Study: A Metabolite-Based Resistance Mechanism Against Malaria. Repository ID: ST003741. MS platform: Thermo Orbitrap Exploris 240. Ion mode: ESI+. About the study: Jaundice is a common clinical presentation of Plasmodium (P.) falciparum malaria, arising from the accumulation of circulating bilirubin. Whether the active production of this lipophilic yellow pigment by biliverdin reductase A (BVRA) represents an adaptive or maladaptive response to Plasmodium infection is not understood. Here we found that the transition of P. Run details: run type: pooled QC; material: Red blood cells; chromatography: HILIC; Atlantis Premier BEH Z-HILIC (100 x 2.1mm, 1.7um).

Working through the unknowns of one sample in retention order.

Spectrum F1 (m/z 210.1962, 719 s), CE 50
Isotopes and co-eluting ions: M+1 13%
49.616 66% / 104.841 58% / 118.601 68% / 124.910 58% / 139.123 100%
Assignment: Best ion formula, uncertain: C12H24N3+. This scan alone may not settle the call. Some main peaks are unassigned, so the spectrum may be mixed.

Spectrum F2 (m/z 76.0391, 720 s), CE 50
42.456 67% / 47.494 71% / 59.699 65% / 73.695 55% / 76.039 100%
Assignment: Best ion formula, uncertain: C2H6NO2+. This scan alone may not settle the call. Some main peaks are unassigned, so the spectrum may be mixed.

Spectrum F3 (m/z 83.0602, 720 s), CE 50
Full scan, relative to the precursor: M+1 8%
42.034 100% <C2H4N+ (C2H3N lost)> / 52.684 4% / 83.060 27% <precursor>
Assignment: Composition C4H7N2+; not identified further. This scan alone may not settle the call.

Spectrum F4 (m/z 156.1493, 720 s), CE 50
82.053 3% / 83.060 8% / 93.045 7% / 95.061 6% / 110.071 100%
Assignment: Best ion formula, uncertain: C8H18N3+. Some main peaks are unassigned, so the spectrum may be mixed. The spectrum may be mixed.

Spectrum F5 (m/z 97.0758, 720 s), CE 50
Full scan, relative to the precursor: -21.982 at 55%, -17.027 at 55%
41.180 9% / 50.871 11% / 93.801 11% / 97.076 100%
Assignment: Composition C5H9N2+; not identified further. This scan alone may not settle the call.

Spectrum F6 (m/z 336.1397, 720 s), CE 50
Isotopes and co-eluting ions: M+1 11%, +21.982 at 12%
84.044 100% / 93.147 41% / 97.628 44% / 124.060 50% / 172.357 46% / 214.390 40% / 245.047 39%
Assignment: Best ion formula, uncertain: C12H22N3O8+. Some main peaks are unassigned, so the spectrum may be mixed.

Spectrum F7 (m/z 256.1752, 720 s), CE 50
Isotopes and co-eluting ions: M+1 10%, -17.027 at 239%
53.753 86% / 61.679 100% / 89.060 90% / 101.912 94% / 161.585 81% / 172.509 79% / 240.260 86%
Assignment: Composition C10H26NO6+; not identified further. This ion alone may not settle the call. Some main peaks are unassigned, so the spectrum may be mixed.

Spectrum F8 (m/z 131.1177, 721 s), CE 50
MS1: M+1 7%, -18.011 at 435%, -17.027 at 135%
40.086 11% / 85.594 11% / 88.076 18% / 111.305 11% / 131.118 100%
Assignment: Composition C6H15N2O+; not identified further. This scan alone may not settle the call.

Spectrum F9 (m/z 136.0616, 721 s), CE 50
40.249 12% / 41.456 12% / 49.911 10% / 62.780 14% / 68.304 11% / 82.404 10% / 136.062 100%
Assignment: Composition C5H6N5+; not identified further. This scan alone may not settle the call.

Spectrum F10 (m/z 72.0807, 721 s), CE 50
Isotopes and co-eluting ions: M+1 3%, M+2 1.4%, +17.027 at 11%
44.049 9% <C2H6N+ (C2H4 lost)> / 55.054 27% <C4H7+ (NH3 lost)> / 72.081 100% <precursor>
Assignment: C4H10N+; most likely C4H9N as [M+H]+. No structure assigned.
Possible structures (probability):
- Pyrrolidine, C1CCNC1 as [M+H]+ (0.22)
- 1-aminobutan-2-ol, CCC(O)CN as [M+H-H2O]+ (0.03)
- not listed (0.75)

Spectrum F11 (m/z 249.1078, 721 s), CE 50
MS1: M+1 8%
74.060 82% <C3H8NO+> / 79.175 52% / 84.045 100% <C4H6NO+> / 164.783 40%
Assignment: Composition C9H17N2O6+; not identified further.
Possible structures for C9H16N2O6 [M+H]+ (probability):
- Thr-Glu, CC(O)C(N)C(=O)NC(CCC(=O)O)C(=O)O (0.11)
- gamma-glutamylthreonine, CC(O)C(NC(=O)CCC(N)C(=O)O)C(=O)O (0.11)
- not listed (0.78)

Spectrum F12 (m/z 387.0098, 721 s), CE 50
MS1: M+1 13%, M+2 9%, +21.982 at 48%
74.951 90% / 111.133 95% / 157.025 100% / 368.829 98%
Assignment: Composition C10H13KN4O8P+; not identified further. This ion alone may not settle the call. Some main peaks are unassigned, so the spectrum may be mixed.

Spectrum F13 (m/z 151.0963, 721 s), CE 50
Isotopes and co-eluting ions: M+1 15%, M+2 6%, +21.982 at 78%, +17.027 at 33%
45.034 100% <C2H5O+> / 82.545 27% / 91.673 29%
Assignment: Likely Triethylene glycol, OCCOCCOCCO (C6H14O4, [M+H]+). This scan alone may not settle the call.
Possible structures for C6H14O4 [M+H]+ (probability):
- Triethylene glycol, OCCOCCOCCO (0.72)
- not listed (0.28)

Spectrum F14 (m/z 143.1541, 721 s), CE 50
43.357 16% / 55.005 17% / 72.081 41% <C4H10N+ (C4H9N lost)> / 100.112 100% <C6H14N+ (C2H5N lost)> / 118.775 20%
Assignment: C8H19N2+; most likely C8H18N2 as [M+H]+. No structure assigned.

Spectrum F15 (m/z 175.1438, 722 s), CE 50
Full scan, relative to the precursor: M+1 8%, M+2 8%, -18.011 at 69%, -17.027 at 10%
64.492 18% / 84.081 100% <C5H10N+ (C3H9NO2 lost)> / 94.263 19% / 98.446 19% / 100.385 17%
Assignment: C8H19N2O2+; most likely C8H18N2O2 as [M+H]+. No structure assigned. This scan alone may not settle the call.

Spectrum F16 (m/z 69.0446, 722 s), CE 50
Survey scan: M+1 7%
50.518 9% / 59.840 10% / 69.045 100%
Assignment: Composition C3H5N2+; not identified further. Possibly formed in the source.
